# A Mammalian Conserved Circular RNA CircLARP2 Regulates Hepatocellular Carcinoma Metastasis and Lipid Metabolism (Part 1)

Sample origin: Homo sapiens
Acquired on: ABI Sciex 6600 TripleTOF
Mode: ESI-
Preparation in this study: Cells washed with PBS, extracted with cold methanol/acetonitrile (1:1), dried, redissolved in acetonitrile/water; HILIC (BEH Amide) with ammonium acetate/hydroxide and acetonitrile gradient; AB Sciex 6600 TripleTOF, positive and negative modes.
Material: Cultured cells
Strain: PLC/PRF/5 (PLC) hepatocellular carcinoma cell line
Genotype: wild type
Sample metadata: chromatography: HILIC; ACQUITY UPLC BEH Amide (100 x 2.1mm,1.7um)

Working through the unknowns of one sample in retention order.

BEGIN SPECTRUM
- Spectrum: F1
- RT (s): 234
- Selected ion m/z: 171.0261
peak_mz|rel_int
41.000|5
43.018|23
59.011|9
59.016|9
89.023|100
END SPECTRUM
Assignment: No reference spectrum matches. No confident formula. Small ions: 89.023 C3H5O3-, 43.018 C2H3O-. Often a marker: 89.023 (lactate); isomers are possible. The spectrum may be mixed.

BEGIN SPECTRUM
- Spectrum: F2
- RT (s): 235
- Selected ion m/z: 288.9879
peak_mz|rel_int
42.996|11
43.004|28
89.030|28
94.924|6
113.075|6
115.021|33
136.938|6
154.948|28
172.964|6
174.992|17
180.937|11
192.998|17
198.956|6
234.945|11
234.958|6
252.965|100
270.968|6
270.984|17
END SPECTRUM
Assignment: Reads as inorganic or metal-containing ion. This scan alone may not settle the call. Estimated probability 0.78.

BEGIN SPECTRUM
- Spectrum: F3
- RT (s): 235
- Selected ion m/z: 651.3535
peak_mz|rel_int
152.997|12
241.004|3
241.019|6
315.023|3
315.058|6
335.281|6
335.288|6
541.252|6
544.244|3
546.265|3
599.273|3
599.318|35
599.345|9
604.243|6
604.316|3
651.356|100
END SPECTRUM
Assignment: A weak lead: LPI 22:2, C31H57O12P, [M-H]-. Estimated probability 0.68.
Peak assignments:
- 152.997 = C3H6O5P-
- 335.281 = C18H39O5-
- 599.318 = C27H52O12P- (loss of C4H4)
- 651.356 = precursor

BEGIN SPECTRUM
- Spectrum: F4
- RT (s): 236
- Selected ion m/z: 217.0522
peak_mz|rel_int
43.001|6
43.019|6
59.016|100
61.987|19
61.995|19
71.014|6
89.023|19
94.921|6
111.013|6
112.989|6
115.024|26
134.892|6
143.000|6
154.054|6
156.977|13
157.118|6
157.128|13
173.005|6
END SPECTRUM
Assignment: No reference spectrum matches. No confident formula. Small ions: 89.023 C3H5O3-, 71.014 C3H3O2-, 43.019 C2H3O-. Often a marker: 89.023 (lactate); isomers are possible.

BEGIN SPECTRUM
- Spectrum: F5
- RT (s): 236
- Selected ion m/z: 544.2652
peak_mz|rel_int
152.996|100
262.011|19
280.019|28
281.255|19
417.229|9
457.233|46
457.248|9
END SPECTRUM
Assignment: Probably LPS 18:1, C24H46NO9P, as [M+Na-2H]-. Another ion of the same compound would help confirm this. Estimated probability 0.85.

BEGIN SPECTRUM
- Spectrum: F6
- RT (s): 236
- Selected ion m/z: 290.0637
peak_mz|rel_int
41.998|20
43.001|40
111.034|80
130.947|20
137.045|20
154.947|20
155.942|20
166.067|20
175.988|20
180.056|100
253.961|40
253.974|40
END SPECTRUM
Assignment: Tentative composition C9H13ClN5O4-. Another ion of the same compound would help confirm this. Estimated probability 0.63.
Peak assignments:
- 41.998 = CNO-
- 111.034 = C2H8ClN2O- (loss of C7H5N3O3)
- 175.988 = C4H3ClN3O3- (loss of C5H10N2O)

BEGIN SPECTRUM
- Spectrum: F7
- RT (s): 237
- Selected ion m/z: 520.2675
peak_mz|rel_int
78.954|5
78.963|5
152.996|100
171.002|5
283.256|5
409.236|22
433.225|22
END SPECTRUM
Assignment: Ion C24H43NO9P-, likely [M-H]- of C24H44NO9P; structure open. Estimated probability 0.93.
Peak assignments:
- 152.996 = C3H6O5P-
- 409.236 = C19H38O7P- (loss of C5H5NO2)

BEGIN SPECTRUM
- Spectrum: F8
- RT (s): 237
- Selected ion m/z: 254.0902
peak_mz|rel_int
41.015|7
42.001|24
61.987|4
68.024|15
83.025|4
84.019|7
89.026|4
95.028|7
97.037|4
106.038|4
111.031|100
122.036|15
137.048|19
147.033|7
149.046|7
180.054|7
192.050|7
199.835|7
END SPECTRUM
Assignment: Tentative composition C9H12N5O4-. This scan alone may not settle the call. Estimated probability 0.83.
Peak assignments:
- 122.036 = C5H4N3O- (loss of C4H8N2O3)
- 149.046 = C6H5N4O- (loss of C3H7NO3)
Ranked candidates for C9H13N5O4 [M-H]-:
- 7,8-Dihydroneopterin, N=c1nc(O)c2c([nH]1)NCC(C(O)C(O)CO)=N2 0.14
- something else 0.86

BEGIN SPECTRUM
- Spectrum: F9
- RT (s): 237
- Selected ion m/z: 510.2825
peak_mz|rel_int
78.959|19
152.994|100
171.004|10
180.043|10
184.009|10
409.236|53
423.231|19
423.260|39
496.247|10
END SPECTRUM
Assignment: Ion formula C23H45NO9P-; adduct and structure open. The spectrum may be mixed.

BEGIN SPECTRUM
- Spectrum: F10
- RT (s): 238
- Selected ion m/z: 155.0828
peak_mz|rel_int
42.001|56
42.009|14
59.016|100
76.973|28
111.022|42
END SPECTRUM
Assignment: Ion formula C7H11N2O2-; adduct and structure open. This scan alone may not settle the call. Some main peaks are unassigned, so the spectrum may be mixed. The spectrum may be mixed.

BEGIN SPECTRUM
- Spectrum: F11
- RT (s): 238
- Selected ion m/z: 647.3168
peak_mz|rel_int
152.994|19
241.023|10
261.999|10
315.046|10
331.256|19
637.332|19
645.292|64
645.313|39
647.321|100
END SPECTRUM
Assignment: Tentative composition C31H52O12P-. This scan alone may not settle the call. Some main peaks are unassigned, so the spectrum may be mixed.

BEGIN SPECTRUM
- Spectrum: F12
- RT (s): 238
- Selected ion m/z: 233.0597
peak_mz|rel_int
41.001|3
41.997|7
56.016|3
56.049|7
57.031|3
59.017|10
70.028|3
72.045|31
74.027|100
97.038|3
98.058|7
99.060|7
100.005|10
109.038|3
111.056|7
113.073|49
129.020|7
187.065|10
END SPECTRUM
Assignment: Ion C8H13N2O4S-, likely [M-H]- of C8H14N2O4S; structure open. Some main peaks are unassigned, so the spectrum may be mixed.

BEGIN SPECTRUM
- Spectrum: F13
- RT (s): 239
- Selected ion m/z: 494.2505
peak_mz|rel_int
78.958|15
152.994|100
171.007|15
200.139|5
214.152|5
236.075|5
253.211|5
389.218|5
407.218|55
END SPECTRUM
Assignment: Ion formula C22H41NO9P-; adduct and structure open. Some main peaks are unassigned, so the spectrum may be mixed.

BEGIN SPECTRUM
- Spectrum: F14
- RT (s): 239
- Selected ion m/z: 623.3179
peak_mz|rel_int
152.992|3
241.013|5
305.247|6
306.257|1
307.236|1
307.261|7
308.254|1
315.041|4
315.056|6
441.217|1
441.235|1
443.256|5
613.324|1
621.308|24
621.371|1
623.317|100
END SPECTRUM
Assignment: Tentative composition C29H50O12P-. The selected precursor is its M+2 isotope peak. Estimated probability 0.80.

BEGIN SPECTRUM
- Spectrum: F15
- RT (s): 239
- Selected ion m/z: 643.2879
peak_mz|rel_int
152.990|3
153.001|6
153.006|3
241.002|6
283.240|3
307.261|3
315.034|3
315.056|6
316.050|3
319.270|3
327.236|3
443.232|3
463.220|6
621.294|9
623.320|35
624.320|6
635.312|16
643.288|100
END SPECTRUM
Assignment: Ion formula C31H48O12P-; adduct and structure open. This scan alone may not settle the call.
